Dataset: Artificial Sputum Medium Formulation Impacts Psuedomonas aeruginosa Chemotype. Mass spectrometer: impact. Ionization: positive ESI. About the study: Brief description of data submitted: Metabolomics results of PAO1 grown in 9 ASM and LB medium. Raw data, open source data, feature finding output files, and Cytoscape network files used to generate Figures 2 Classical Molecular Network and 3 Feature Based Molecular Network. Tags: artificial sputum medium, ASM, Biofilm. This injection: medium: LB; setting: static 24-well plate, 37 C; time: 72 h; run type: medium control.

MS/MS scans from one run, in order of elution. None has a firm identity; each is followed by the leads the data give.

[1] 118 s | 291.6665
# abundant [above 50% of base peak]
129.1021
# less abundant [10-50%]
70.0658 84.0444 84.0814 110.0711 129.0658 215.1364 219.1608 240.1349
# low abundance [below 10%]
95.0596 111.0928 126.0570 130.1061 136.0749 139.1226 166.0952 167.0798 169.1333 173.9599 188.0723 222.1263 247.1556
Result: By mass alone: 84.0814 C5H10N+, 84.0444 C4H6NO+. Commonly read as 84.0814 (lysine or pipecolate immonium), 84.0444 (glutamate or glutamine fragment), though other structures fit.

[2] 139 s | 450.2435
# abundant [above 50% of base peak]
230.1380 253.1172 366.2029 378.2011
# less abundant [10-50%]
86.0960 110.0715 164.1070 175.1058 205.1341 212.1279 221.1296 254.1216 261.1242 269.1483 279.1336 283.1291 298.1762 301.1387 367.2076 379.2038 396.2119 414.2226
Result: Probably not a sample metabolite as such: magnesium adduct ion, MgC18H39N4O5Cl+.

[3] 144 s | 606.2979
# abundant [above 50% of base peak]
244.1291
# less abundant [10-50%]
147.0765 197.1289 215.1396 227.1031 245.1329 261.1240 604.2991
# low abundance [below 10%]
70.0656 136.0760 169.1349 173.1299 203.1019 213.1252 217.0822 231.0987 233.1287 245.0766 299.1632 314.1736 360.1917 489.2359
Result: By mass alone: 147.0765 C5H11N2O3+, 136.0760 C8H10NO+.

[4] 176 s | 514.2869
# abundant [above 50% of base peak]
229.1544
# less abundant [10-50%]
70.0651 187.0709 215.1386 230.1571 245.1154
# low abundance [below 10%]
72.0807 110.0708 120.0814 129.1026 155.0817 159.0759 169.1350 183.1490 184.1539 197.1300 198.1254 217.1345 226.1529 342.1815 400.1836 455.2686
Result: Likely formula C23H39N5O8 ([M+H]+, ion C23H40N5O8+). A better scan would help confirm this.
Peak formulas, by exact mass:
  m/z 245.1154 C13H15N3O2+•
  m/z 229.1544 C11H21N2O3+
  m/z 215.1386 C10H19N2O3+
  m/z 187.0709 C7H11N2O4+
  m/z 183.1490 C10H19N2O+
  m/z 159.0759 C6H11N2O3+
  m/z 155.0817 C7H11N2O2+
  m/z 129.1026 C6H13N2O+
  m/z 120.0814 C8H10N+
  m/z 110.0708 C5H8N3+
  m/z 72.0807 C4H10N+
  m/z 70.0651 C4H8N+

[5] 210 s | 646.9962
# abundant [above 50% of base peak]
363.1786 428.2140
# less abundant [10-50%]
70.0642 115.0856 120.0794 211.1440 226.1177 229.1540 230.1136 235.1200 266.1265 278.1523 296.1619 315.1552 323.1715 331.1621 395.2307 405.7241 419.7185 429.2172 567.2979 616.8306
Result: By mass alone: 115.0856 C5H11N2O+, 70.0642 C4H8N+. Commonly read as 70.0642 (proline immonium), though other structures fit.

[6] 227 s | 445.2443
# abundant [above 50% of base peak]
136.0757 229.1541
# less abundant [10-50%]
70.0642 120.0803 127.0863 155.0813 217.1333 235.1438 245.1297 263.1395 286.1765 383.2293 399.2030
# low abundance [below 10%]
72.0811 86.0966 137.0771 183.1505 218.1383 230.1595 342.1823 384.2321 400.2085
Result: Neutral losses: C2H6O to 399.2030. By mass alone: 155.0813 C7H11N2O2+, 136.0757 C8H10NO+, 127.0863 C6H11N2O+, 120.0803 C8H10N+, 72.0811 C4H10N+, 70.0642 C4H8N+. Commonly read as 136.0757 (tyrosine immonium), though other structures fit. Ranked ion formulas (unconfirmed): C23H33N4O5+, score 0.14.

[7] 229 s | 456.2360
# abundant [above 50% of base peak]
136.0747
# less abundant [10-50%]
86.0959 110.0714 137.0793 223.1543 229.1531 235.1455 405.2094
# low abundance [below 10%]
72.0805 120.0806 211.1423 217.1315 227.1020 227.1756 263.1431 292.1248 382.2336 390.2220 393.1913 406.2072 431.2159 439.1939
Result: By mass alone: 120.0806 C8H10N+, 86.0959 C5H12N+, 72.0805 C4H10N+.

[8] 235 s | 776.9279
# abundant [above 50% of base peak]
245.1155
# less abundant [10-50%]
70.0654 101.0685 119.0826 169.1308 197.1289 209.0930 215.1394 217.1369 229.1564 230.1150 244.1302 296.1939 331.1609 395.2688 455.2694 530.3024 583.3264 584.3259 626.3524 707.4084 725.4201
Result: By mass alone: 70.0654 C4H8N+.

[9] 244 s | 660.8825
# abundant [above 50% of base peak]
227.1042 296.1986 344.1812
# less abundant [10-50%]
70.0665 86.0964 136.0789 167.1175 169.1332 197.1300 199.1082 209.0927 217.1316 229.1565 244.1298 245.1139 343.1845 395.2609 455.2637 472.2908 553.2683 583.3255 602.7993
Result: By mass alone: 169.1332 C9H17N2O+, 167.1175 C9H15N2O+, 86.0964 C5H12N+. Commonly read as 86.0964 (leucine or isoleucine immonium), though other structures fit.

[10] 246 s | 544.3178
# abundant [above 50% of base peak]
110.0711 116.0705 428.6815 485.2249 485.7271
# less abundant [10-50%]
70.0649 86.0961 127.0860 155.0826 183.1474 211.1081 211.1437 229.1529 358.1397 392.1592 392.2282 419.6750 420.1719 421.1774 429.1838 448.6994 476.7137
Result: By mass alone: 116.0705 C5H10NO2+, 110.0711 C5H8N3+, 86.0961 C5H12N+, 70.0649 C4H8N+. Commonly read as 110.0711 (histidine immonium), 86.0961 (leucine or isoleucine immonium), 70.0649 (proline immonium), though other structures fit.
